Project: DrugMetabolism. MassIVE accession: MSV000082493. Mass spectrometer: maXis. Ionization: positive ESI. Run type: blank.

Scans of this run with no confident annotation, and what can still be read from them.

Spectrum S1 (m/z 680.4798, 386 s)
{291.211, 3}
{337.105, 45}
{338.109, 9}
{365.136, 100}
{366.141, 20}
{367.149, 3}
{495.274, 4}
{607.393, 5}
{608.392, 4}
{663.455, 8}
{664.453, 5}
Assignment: Tentative composition C42H67NO4P+. A better scan would help confirm this.

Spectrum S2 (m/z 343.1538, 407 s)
{91.047, 4}
{97.060, 6}
{100.080, 6}
{105.029, 25}
{123.077, 8}
{123.101, 4}
{132.974, 5}
{133.085, 6}
{153.093, 7}
{162.917, 6}
{163.075, 100} [C10H11O2+ (C10H12O3 lost)]
{164.079, 6}
{177.079, 6}
{208.076, 6}
{211.083, 6}
{262.096, 4}
{267.017, 11}
{267.118, 6}
{280.885, 6}
{285.018, 7}
{304.974, 5}
{319.140, 7}
{327.210, 7}
{341.180, 5}
{341.276, 15}
{341.394, 7}
Assignment: Tentatively Di(propylene glycol) dibenzoate, CC(COCC(C)OC(=O)c1ccccc1)OC(=O)c1ccccc1 (C20H22O5, [M+H]+). Estimated probability 0.59.
Chance of each structure for C20H22O5 [M+H]+: Di(propylene glycol) dibenzoate, CC(COCC(C)OC(=O)c1ccccc1)OC(=O)c1ccccc1 (59%); 2-(2-benzoyloxypropoxy)propyl benzoate, CC(COC(=O)c1ccccc1)OCC(C)OC(=O)c1ccccc1 (8%); 3-(3-benzoyloxypropoxy)propyl benzoate, O=C(OCCCOCCCOC(=O)c1ccccc1)c1ccccc1 (7%); other (26%)

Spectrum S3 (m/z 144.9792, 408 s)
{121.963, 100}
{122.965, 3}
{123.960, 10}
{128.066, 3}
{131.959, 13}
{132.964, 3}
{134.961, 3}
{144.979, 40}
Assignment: Likely inorganic or metal-containing ion. Estimated probability 0.80.

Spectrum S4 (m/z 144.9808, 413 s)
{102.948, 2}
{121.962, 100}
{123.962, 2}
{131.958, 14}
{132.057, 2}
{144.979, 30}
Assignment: Likely inorganic or metal-containing ion. Estimated probability 0.80.

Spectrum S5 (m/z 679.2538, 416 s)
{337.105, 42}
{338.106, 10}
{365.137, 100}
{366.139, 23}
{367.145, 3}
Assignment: Ranked ion formulas (unconfirmed): C40H39O10+, score 0.18. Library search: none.

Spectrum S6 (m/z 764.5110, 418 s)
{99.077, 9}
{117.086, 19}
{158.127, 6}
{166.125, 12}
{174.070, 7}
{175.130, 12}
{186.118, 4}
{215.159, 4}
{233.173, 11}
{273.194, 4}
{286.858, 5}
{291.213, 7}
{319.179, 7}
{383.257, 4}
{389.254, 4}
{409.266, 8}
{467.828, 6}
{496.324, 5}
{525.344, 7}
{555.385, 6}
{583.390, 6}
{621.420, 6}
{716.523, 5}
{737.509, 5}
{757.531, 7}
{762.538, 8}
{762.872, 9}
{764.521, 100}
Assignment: Tentative composition C41H76NNaO8P+. A better scan would help confirm this.

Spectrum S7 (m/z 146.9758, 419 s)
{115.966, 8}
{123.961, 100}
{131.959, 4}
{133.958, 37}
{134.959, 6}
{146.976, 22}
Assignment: Likely inorganic or metal-containing ion. A better scan would help confirm this. Estimated probability 0.74.

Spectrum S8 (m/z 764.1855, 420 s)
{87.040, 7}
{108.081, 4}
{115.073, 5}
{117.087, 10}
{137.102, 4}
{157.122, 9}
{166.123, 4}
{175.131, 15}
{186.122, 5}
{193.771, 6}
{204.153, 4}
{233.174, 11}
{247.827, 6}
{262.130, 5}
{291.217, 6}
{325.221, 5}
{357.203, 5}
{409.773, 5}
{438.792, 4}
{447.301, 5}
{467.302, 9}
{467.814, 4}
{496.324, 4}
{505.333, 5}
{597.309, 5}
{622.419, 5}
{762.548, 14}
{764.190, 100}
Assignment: By mass alone: 166.123 C10H16NO+, 108.081 C7H10N+. No confident formula. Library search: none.

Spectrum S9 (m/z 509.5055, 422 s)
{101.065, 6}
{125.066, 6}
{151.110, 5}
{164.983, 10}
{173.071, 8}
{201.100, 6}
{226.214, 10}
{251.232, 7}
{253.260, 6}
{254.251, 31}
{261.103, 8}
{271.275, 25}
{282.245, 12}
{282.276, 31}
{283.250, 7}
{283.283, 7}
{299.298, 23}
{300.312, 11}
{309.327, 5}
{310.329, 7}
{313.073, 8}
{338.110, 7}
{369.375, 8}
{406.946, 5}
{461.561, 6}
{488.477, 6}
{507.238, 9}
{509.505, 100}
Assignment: Composition C32H65N2O2+; not identified further. A better scan would help confirm this.

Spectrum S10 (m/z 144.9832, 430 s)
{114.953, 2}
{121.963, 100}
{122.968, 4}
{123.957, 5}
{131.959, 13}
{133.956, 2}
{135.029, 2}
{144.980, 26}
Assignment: Likely inorganic or metal-containing ion. Estimated probability 0.80.

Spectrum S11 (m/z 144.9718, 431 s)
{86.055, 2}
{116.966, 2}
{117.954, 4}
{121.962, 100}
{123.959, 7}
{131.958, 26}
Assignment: Likely inorganic or metal-containing ion. A better scan would help confirm this. Estimated probability 0.54.

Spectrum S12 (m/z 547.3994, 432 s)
{113.055, 3}
{113.127, 9}
{127.009, 2}
{135.056, 3}
{165.016, 2}
{193.012, 32} [C9H5O5+]
{194.015, 4}
{211.035, 3}
{266.942, 2}
{281.156, 3}
{305.094, 5}
{305.138, 100} [C17H21O5+]
{306.142, 19}
{307.142, 8}
{323.155, 24}
{324.146, 4}
{325.154, 3}
{330.112, 3}
{427.104, 2}
{435.276, 2}
{442.184, 2}
{507.014, 2}
{513.854, 3}
{538.157, 2}
{544.431, 2}
{545.234, 2}
{545.313, 3}
{545.366, 4}
Assignment: Ion C33H55O6+, likely [M+H]+ of C33H54O6; structure open. A better scan would help confirm this. Estimated probability 0.89.
Chance of each structure for C33H54O6 [M+H]+: Tris(2-ethylhexyl)trimellitate, CCCCC(CC)COC(=O)c1ccc(C(=O)OCC(CC)CCCC)c(C(=O)OCC(CC)CCCC)c1 (28%); trioctyl benzene-1,2,4-tricarboxylate, CCCCCCCCOC(=O)c1ccc(C(=O)OCCCCCCCC)c(C(=O)OCCCCCCCC)c1 (16%); trioctan-2-yl benzene-1,2,4-tricarboxylate, CCCCCCC(C)OC(=O)c1ccc(C(=O)OC(C)CCCCCC)c(C(=O)OC(C)CCCCCC)c1 (3%); other (53%)

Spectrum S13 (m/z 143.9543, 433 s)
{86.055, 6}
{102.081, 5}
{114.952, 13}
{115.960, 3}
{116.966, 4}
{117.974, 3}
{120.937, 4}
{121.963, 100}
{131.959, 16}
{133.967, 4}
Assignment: Likely inorganic or metal-containing ion. Estimated probability 0.80.

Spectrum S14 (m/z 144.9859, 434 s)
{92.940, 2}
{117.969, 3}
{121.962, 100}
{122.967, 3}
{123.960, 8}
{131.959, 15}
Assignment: Likely inorganic or metal-containing ion. Estimated probability 0.80.

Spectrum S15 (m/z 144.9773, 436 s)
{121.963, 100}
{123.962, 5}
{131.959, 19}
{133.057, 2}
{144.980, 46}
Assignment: Likely inorganic or metal-containing ion. Estimated probability 0.80.

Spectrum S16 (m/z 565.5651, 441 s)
{81.065, 3}
{108.081, 2}
{193.079, 3}
{281.292, 19} [C18H37N2+]
{282.279, 91} [C18H36NO+]
{283.286, 26}
{296.190, 2}
{299.308, 12}
{300.309, 3}
{309.178, 2}
{309.327, 14} [C20H41N2+]
{310.311, 94} [C20H40NO+]
{311.311, 11}
{327.337, 24} [C20H43N2O+]
{328.333, 3}
{337.130, 2}
{481.216, 2}
{557.453, 2}
{563.341, 2}
{565.566, 100} [C36H73N2O2+ precursor]
Assignment: [M+H]+ of C36H72N2O2; probably N-[2-(hexadecanoylamino)ethyl]octadecanamide, CCCCCCCCCCCCCCCCCC(=O)NCCNC(=O)CCCCCCCCCCCCCCC or a near isomer. Estimated probability 0.72.
Chance of each structure for C36H72N2O2 [M+H]+: N-[2-(hexadecanoylamino)ethyl]octadecanamide, CCCCCCCCCCCCCCCCCC(=O)NCCNC(=O)CCCCCCCCCCCCCCC (72%); other (28%)

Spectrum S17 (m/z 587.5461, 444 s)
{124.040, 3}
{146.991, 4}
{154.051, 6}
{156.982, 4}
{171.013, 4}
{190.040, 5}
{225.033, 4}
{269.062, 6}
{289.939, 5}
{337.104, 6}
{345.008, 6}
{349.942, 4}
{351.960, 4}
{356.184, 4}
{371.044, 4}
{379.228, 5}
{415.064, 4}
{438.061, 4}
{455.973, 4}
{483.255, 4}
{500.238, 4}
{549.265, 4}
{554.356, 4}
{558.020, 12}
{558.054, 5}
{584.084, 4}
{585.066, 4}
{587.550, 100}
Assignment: Composition C36H72N2NaO2+; not identified further. Another ion of the same compound would help confirm this.

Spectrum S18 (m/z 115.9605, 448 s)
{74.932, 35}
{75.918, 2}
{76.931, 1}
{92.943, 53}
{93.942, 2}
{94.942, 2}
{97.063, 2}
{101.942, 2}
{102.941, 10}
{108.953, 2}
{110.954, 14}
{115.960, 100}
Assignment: Likely inorganic or metal-containing ion. Estimated probability 0.80.

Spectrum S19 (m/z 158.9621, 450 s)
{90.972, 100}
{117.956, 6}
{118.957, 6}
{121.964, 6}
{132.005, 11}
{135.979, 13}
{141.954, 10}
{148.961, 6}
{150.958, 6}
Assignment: Likely inorganic or metal-containing ion. Estimated probability 0.80.
